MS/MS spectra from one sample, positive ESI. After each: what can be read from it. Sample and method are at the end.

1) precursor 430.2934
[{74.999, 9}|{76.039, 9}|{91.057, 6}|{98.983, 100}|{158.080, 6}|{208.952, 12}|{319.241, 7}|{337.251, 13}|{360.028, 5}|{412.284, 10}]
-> The ion is C26H40NO4+. This scan alone may not settle the call. Some main peaks are unassigned, so the spectrum may be mixed. Elutes at 759 s.

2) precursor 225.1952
[{55.054, 13} C4H7+|{57.069, 13} C4H9+|{81.069, 12} C6H9+|{95.048, 17} C6H7O+|{95.085, 16} C7H11+|{100.111, 12} C6H14N+|{105.033, 100} C7H5O+|{165.069, 45}|{197.095, 83}|{225.196, 17} C13H25N2O+ (precursor)]
-> Tentatively Dicyclohexylurea, O=C(NC1CCCCC1)NC1CCCCC1 or a related isomer (C13H24N2O, [M+H]+). This scan alone may not settle the call. Elutes at 759 s.
Possible structures for C13H24N2O [M+H]+ (probability): Dicyclohexylurea, O=C(NC1CCCCC1)NC1CCCCC1 23%; something else 77%

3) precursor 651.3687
[{184.072, 10} C9H12O4+•|{359.029, 4}|{363.443, 4}|{475.337, 100}]
-> Ion formula probably C33H56NaO11+. Class: Steroids and steroid derivatives. Elutes at 759 s.

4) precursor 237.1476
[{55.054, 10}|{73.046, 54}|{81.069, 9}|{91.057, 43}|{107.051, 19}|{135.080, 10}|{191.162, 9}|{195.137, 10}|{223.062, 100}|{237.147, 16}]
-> C14H21O3+; most likely C14H20O3 as [M+H]+. No structure assigned. Some main peaks are unassigned, so the spectrum may be mixed. Elutes at 759 s.

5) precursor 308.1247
[{57.069, 82} C4H9+|{92.952, 3}|{102.090, 7} C5H12NO+|{123.055, 4}|{143.178, 2}|{207.112, 33}|{224.138, 30}|{290.182, 3}|{308.125, 100} C17H19NNaO3+ (precursor)]
-> [M+Na]+ of C17H19NO3, probably Piperine, O=C(C=CC=Cc1ccc2c(c1)OCO2)N1CCCCC1. Elutes at 760 s.
Possible structures for C17H19NO3 [M+Na]+ (probability): Piperine, O=C(C=CC=Cc1ccc2c(c1)OCO2)N1CCCCC1 80%; something else 20%

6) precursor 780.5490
[{57.069, 8} C4H9+|{67.054, 7} C5H7+|{81.069, 10} C6H9+|{86.096, 40} C5H12N+|{95.085, 10} C7H11+|{146.980, 100} C2H5NaO4P+|{184.072, 7}|{575.500, 11} C37H67O4+|{597.483, 28}|{721.473, 7} C39H71NaO8P+ loss of C3H9N]
-> C42H80NNaO8P+; most likely C42H80NO8P as [M+Na]+. No structure assigned. Elutes at 760 s.

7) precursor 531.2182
[{199.019, 3}|{309.181, 41} C19H26NaO2+|{355.186, 100} C20H28NaO4+|{355.237, 5}|{485.214, 6}|{531.218, 69} C26H36NaO10+ (precursor)]
-> C26H36NaO10+; most likely C26H36O10 as [M+Na]+. No structure assigned. Elutes at 761 s.

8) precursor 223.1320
[{57.069, 55} C4H9+|{69.069, 40} C5H9+|{73.064, 78} C4H9O+|{93.069, 56} C7H9+|{95.085, 41} C7H11+|{107.085, 75} C8H11+|{121.100, 42} C9H13+|{135.043, 41} C8H7O2+ loss of C5H12O|{135.116, 100} C10H15+ loss of C3H4O3|{167.142, 40} C11H19O+ loss of C2O2]
-> C13H19O3+; most likely C13H18O3 as [M+H]+. No structure assigned. Elutes at 761 s.

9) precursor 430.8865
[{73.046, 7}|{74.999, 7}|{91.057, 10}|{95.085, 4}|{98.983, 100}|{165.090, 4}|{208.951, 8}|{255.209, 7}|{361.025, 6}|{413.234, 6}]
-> Reads as inorganic or metal-containing ion. This scan alone may not settle the call. Elutes at 761 s.

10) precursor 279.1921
[{67.054, 87} C5H7+|{69.069, 34} C5H9+|{81.069, 100} C6H9+|{95.085, 72} C7H11+|{109.100, 42} C8H13+|{149.022, 47}|{176.070, 48}|{229.000, 45}|{247.062, 42}|{261.078, 46}]
-> Ion formula probably C15H28NaO3+. Elutes at 762 s.

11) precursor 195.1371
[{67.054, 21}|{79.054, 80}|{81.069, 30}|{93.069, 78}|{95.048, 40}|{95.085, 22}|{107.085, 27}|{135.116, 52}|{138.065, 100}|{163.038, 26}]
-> Neutral losses: C2H4O2 to 135.116. Low-mass fragments fit 138.065 C6H8N3O+, 135.116 C10H15+, 107.085 C8H11+, 95.085 C7H11+, 95.048 C6H7O+, 93.069 C7H9+, 81.069 C6H9+, 79.054 C6H7+, 67.054 C5H7+. No formula scored well. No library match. Elutes at 763 s.

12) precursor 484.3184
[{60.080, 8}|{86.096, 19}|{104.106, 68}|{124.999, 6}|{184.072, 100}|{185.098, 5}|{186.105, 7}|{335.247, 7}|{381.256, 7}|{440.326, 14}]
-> Neutral losses: CO2 to 440.326. Low-mass fragments fit 104.106 C5H14NO+, 86.096 C5H12N+, 60.080 C3H10N+. Often a marker: 104.106 (choline); isomers are possible. No formula scored well. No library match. Elutes at 763 s.

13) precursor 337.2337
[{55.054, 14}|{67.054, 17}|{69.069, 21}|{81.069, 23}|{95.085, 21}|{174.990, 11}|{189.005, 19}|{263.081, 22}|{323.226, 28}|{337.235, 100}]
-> Ion formula probably C20H33O4+. Elutes at 763 s.

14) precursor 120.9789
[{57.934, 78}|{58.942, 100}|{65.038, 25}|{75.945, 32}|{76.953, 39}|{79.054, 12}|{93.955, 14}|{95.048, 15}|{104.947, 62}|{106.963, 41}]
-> Reads as inorganic or metal-containing ion. Elutes at 763 s.

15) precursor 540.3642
[{60.080, 4}|{86.096, 13} C5H12N+|{104.106, 75} C5H14NO+|{124.999, 4} C2H6O4P+|{184.073, 100} C5H15NO4P+|{522.354, 5}|{540.364, 16} C26H55NO8P+ (precursor)]
-> C26H55NO8P+; most likely C26H54NO8P as [M+H]+. No structure assigned. Class: Glycerophospholipids. Elutes at 763 s.

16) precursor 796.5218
[{71.072, 7}|{86.096, 29} C5H12N+|{124.999, 7}|{162.955, 27} C2H5KO4P+|{184.073, 100}|{236.927, 3}|{322.202, 3}|{737.448, 4} C39H71KO8P+ loss of C3H9N]
-> Tentatively the lipid PC 34:2 (C42H80NO8P, [M+K]+). Another ion of the same compound would help confirm this. Elutes at 765 s.

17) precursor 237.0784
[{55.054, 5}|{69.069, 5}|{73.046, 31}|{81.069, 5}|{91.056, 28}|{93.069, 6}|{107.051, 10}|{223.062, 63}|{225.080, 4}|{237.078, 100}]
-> Reads as siloxane background ion. Elutes at 766 s.

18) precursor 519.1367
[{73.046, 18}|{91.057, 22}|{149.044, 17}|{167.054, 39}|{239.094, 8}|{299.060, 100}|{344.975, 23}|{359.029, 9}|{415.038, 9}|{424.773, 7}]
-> Reads as siloxane background ion. Elutes at 766 s.

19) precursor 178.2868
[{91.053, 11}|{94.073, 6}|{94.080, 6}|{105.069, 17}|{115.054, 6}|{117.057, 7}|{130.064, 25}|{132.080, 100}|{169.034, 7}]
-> No formula scored well. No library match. Elutes at 766 s.

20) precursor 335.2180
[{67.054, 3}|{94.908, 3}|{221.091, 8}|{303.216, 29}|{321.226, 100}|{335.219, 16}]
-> Ion formula probably C18H32NaO4+. This scan alone may not settle the call. Some main peaks are unassigned, so the spectrum may be mixed. Elutes at 767 s.

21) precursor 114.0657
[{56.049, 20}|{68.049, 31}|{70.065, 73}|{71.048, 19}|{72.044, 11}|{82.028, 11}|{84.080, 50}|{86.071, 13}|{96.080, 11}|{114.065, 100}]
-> C4H8N3O+; most likely C4H7N3O as [M+H]+. No structure assigned. Elutes at 768 s.

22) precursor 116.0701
[{51.940, 4}|{56.049, 15} C3H6N+ loss of C2H4O2|{58.065, 15} C3H8N+ loss of C2H2O2|{69.069, 5}|{70.064, 100} C4H8N+ loss of CH2O2|{71.048, 5} C4H7O+ loss of CH3NO|{74.096, 7}|{84.044, 7} C4H6NO+ loss of CH4O|{88.075, 7} C4H10NO+ loss of CO|{116.070, 9} C5H10NO2+ (precursor)]
-> Tentatively Proline, O=C(O)C1CCCN1 (C5H9NO2, [M+H]+). Class: Carboxylic acids and derivatives. Elutes at 769 s.
Possible structures for C5H9NO2 [M+H]+ (probability): Proline, O=C(O)C1CCCN1 69%; something else 31%

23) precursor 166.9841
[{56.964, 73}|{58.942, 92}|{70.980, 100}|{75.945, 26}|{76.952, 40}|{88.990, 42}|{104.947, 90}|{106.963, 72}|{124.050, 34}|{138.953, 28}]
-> Reads as inorganic or metal-containing ion. Elutes at 769 s.

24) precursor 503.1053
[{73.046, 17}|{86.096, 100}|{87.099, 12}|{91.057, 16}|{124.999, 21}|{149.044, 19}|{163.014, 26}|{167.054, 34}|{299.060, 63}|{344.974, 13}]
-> Reads as metal adduct ion. Elutes at 770 s.

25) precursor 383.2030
[{57.070, 25} C4H9+|{69.069, 18} C5H9+|{81.069, 100} C6H9+|{83.085, 17} C6H11+|{95.085, 20} C7H11+|{107.085, 22} C8H11+|{109.100, 27} C8H13+|{123.117, 16} C9H15+|{337.203, 69}|{383.203, 66} C18H32NaO7+ (precursor)]
-> Tentatively Tributyl citrate, CCCCOC(=O)CC(O)(CC(=O)OCCCC)C(=O)OCCCC (C18H32O7, [M+Na]+). This scan alone may not settle the call. Elutes at 770 s.
Possible structures for C18H32O7 [M+Na]+ (probability): Tributyl citrate, CCCCOC(=O)CC(O)(CC(=O)OCCCC)C(=O)OCCCC 52%; something else 48%

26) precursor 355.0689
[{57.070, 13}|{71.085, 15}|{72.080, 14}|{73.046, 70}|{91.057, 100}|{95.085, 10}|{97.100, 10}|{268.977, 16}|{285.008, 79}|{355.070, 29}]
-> Reads as metal adduct ion. Elutes at 771 s.

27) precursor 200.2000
[{55.054, 6} C4H7+|{57.069, 39} C4H9+|{69.069, 4} C5H9+|{71.085, 8} C5H11+|{74.059, 12} C3H8NO+|{83.085, 3} C6H11+|{88.075, 36} C4H10NO+|{102.090, 17} C5H12NO+ loss of C7H14|{116.106, 7} C6H14NO+ loss of C6H12|{200.200, 100} C12H26NO+ (precursor)]
-> [M+H]+ of C12H25NO; probably Dodecanamide, CCCCCCCCCCCC(N)=O or a near isomer. Class: Fatty Acyls. Elutes at 772 s.
Possible structures for C12H25NO [M+H]+ (probability): Dodecanamide, CCCCCCCCCCCC(N)=O 76%; something else 24%

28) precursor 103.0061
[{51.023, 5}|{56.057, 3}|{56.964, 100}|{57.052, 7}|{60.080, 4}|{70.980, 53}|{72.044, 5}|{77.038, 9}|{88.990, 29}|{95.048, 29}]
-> Likely calcium adduct ion: CaC2H7O2+. Elutes at 772 s.

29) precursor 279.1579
[{57.069, 25} C4H9+|{67.054, 13} C5H7+|{81.069, 15} C6H9+|{93.069, 5} C7H9+|{95.085, 13} C7H11+|{109.100, 4} C8H13+|{149.022, 100} C8H5O3+|{163.038, 6} C9H7O3+|{209.116, 8} C12H17O3+ loss of C4H6O|{237.147, 17} C14H21O3+ loss of C2H2O]
-> C16H23O4+; most likely C16H22O4 as [M+H]+. No structure assigned. Class: Benzene and substituted derivatives. Elutes at 772 s.
Possible structures for C16H22O4 [M+H]+ (probability): Dibutyl phthalate, CCCCOC(=O)c1ccccc1C(=O)OCCCC 30%; Diisobutyl phthalate, CC(C)COC(=O)c1ccccc1C(=O)OCC(C)C 8%; something else 62%

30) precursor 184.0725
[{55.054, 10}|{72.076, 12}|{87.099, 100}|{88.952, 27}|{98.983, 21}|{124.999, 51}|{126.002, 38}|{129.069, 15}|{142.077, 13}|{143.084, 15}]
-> The ion is C5H15NO4P+. Some main peaks are unassigned, so the spectrum may be mixed. Elutes at 773 s.

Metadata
Source: Homo sapiens
Acquired on: Orbitrap Fusion Lumos
Study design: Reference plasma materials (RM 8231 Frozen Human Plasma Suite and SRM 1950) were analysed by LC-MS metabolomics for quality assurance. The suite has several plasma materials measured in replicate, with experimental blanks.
Group: suite 1 material B
Material: plasma (NIST RM 8231 suite)
Method: C18 HSS T3, positive mode
Extract: cold ethanol protein precipitation
Data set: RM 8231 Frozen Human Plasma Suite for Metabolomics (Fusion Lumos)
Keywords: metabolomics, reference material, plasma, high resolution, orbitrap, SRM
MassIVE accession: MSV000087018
